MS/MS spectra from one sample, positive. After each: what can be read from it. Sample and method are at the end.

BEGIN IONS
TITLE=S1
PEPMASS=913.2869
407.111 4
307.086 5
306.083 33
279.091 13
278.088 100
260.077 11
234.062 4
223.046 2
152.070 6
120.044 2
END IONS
Tentative composition C40H41N12O14+. Another ion of the same compound would help confirm this. Estimated probability 0.59. RT = 3.6 min

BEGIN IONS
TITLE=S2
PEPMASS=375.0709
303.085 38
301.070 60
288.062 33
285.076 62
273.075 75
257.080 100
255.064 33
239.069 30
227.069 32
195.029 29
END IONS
Losses from the precursor: C2H2O3 to 301.070. Likely formula C18H14O9 ([M+H]+, ion C18H15O9+). Estimated probability 0.94. RT = 3.2 min

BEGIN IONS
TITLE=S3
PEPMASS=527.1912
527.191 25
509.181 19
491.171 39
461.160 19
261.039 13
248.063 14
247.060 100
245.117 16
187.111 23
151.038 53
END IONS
Tentative composition C28H31O10+. This scan alone may not settle the call. RT = 4.0 min

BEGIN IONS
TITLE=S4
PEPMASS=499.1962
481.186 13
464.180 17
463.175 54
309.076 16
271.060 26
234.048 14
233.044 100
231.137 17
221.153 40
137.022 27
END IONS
Ranked ion formulas (unconfirmed): C28H27N4O5+ (97% of fragment height). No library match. RT = 4.0 min

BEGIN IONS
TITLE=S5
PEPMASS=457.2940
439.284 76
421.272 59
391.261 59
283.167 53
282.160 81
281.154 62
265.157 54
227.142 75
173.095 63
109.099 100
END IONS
Losses from the precursor: 2 H2O to 421.272. Tentative composition C28H41O5+. The call may need more than this one scan. Estimated probability 0.55. RT = 3.5 min

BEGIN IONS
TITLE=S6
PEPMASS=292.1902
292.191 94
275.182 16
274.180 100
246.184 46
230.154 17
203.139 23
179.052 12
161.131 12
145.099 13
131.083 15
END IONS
Losses from the precursor: CH2O2 to 246.184. Fragments with one fitting formula: 161.131 C12H17+. No confident formula. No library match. RT = 4.1 min

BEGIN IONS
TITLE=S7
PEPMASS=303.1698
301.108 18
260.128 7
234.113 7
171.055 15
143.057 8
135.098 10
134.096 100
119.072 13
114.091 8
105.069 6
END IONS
Main product ions: 171.055 C10H7N2O+, 134.096 C9H12N+, 114.091 C6H12NO+, 105.069 C8H9+. Tentative composition C17H23N2O3+. Estimated probability 0.62. RT = 3.3 min

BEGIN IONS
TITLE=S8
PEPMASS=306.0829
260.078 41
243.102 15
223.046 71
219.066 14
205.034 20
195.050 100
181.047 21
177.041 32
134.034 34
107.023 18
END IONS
Losses from the precursor: C5H7NO3 to 177.041. No confident formula. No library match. RT = 3.6 min

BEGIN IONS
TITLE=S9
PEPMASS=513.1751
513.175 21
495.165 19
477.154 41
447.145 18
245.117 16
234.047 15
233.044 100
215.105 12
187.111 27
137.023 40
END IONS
No confident formula. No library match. RT = 3.8 min

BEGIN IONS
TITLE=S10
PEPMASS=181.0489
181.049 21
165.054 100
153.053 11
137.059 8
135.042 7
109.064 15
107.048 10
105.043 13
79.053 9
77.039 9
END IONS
Losses from the precursor: CO to 153.053. The ion is C9H9O4+. RT = 3.1 min

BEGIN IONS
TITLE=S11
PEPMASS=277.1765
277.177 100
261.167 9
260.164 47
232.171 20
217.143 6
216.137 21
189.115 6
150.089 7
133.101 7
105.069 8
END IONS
No confident formula. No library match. RT = 3.8 min

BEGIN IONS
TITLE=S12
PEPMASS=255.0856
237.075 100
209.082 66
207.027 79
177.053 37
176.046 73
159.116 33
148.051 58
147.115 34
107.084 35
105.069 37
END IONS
Assigned ions: 207.027 C10H7O5+, 177.053 C10H9O3+, 107.084 C8H11+, 105.069 C8H9+. Likely formula C12H14O6 ([M+H]+, ion C12H15O6+). Estimated probability 0.93. RT = 3.0 min

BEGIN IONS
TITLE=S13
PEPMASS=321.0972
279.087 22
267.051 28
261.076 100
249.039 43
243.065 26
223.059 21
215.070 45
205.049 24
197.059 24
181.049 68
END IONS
Losses from the precursor: C2H4O2 to 261.076. Ranked ion formulas (unconfirmed): C17H13N4O3+ (84% of fragment height). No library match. RT = 3.1 min

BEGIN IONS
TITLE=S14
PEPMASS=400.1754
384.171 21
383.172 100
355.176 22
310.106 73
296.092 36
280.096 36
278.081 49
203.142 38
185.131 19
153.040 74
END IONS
Tentative composition C22H26NO6+. Estimated probability 0.61. RT = 3.4 min

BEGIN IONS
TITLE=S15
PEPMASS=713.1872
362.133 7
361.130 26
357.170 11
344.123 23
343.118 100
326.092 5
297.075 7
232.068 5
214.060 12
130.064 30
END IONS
Tentative composition C38H33O14+. This scan alone may not settle the call. RT = 3.6 min

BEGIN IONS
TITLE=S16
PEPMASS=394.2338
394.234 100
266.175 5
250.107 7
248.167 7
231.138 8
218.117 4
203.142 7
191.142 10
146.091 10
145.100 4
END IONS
Fragments with one fitting formula: 145.100 C11H13+. No confident formula. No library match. RT = 3.3 min

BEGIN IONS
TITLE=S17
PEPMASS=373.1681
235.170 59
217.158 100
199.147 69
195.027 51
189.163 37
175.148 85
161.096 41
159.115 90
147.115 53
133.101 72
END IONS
Fragments with one fitting formula: 159.115 C12H15+, 147.115 C11H15+, 133.101 C10H13+. No confident formula. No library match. RT = 3.4 min

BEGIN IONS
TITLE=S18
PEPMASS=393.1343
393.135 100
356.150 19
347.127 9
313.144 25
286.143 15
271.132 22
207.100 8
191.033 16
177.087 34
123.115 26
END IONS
Losses from the precursor: CH2O2 to 347.127. Fragments with one fitting formula: 123.115 C9H15+. No confident formula. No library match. RT = 3.7 min

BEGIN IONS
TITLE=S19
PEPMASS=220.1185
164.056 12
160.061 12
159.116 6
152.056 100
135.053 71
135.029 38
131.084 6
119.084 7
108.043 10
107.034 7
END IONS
Losses from the precursor: C4H8 to 164.056, C5H8 to 152.056. Likely formula C10H13N5O ([M+H]+, ion C10H14N5O+). Likely class: Imidazopyrimidines. Estimated probability 0.77. RT = 3.4 min

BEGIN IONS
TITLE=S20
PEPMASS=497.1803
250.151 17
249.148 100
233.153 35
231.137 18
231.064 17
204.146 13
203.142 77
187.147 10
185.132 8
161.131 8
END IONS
Fragments with one fitting formula: 161.131 C12H17+. No confident formula. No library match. RT = 4.0 min

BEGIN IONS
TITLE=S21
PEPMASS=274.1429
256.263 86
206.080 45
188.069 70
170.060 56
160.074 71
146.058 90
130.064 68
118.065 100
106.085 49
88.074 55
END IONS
Losses from the precursor: C5H8 to 206.080. Likely formula C16H19NO3 ([M+H]+, ion C16H20NO3+). Estimated probability 0.78. RT = 4.1 min

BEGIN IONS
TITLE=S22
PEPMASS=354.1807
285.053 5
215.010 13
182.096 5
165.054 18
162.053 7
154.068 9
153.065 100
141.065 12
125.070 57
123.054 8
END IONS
Likely formula C20H23N3O3 ([M+H]+, ion C20H24N3O3+). Estimated probability 0.77. RT = 4.0 min.
Possible structures for C20H23N3O3 [M+H]+ (probability): Astepyrazinol B, COc1nc(C)c(=O)[nH]c1CC1C(=O)Nc2c(CC=C(C)C)cccc21 (19%) | COc1nc(C)c(=O)[nH]c1Cc1c[nH]c2c(C(O)C=C(C)C)cccc12 (in silico) (4%) | not listed (77%)

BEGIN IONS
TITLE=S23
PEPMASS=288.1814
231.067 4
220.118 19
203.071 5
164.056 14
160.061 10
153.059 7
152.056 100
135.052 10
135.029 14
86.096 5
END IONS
Losses from the precursor: C5H8 to 220.118. Fragments with one fitting formula: 86.096 C5H12N+. No confident formula. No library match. RT = 3.5 min

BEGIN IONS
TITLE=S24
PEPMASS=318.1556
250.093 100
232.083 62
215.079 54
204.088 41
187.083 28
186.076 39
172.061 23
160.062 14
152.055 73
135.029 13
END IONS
Losses from the precursor: C5H8 to 250.093. No confident formula. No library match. RT = 3.0 min

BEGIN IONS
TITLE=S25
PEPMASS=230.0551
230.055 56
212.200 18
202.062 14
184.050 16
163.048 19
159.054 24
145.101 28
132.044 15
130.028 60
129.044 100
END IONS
Losses from the precursor: CH2O2 to 184.050. Main product ions: 184.050 C10H6N3O+, 163.048 C8H7N2O2+, 159.054 C9H7N2O+, 129.044 C8H5N2+. Likely formula C11H7N3O3 ([M+H]+, ion C11H8N3O3+). Estimated probability 0.87. RT = 3.7 min.
Possible structures for C11H7N3O3 [M+H]+ (probability): 5-oxo-4H-pyrazolo[1,5-a]quinazoline-2-carboxylic acid, O=C(O)c1cc2[nH]c(=O)c3ccccc3n2n1 (6%) | 4-oxo-5H-imidazo[1,2-a]quinoxaline-2-carboxylic acid, O=C(O)c1cn2c(n1)c(=O)[nH]c1ccccc12 (4%) | O=C(O)c1cn2c(n1)[nH]c(=O)c1ccccc12 (in silico) (3%) | not listed (87%)

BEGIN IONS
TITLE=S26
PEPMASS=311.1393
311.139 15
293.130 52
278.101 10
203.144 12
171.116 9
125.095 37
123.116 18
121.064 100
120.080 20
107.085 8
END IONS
Fragments with one fitting formula: 171.116 C13H15+, 123.116 C9H15+, 120.080 C8H10N+, 107.085 C8H11+. No confident formula. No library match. RT = 4.0 min

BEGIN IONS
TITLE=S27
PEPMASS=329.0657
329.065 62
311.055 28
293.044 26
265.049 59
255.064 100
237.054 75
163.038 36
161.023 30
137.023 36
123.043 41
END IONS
Losses from the precursor: 2 H2O to 293.044, CH2O2 + H2O to 265.049, C2H2O3 to 255.064. Ranked ion formulas (unconfirmed): C12H18NaO7S+ (96% of fragment height). The first would be C12H18O7S as [M+Na]+. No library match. RT = 3.1 min

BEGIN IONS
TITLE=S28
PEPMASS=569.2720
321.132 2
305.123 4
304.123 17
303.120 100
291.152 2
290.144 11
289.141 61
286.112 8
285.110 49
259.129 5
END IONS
Fragments: 289.141 C17H21O4+, 285.110 C17H17O4+, 259.129 C14H20NaO3+. Likely formula C30H42O9 ([M+Na]+, ion C30H42NaO9+). Estimated probability 0.70. RT = 3.6 min

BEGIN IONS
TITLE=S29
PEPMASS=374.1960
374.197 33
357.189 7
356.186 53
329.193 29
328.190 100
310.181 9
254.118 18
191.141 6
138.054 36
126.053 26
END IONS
The ion is C21H28NO5+. RT = 3.8 min

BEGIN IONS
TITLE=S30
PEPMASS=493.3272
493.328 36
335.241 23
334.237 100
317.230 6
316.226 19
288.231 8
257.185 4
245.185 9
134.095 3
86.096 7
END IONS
Fragments: 316.226 C20H30NO2+, 245.185 C12H25N2O3+. Tentative composition C27H45N2O6+. RT = 3.8 min

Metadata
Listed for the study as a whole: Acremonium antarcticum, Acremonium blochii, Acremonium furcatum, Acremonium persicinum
Mass spectrometer: impact HD
Preparation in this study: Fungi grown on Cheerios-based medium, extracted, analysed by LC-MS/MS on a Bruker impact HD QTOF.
Method: LC-MS/MS, Bruker impact HD
Medium: Cheerios-based medium
Dataset: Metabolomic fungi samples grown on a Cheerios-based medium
Tags: Metabolomic, fungi, Microbes, Cheerios
Repository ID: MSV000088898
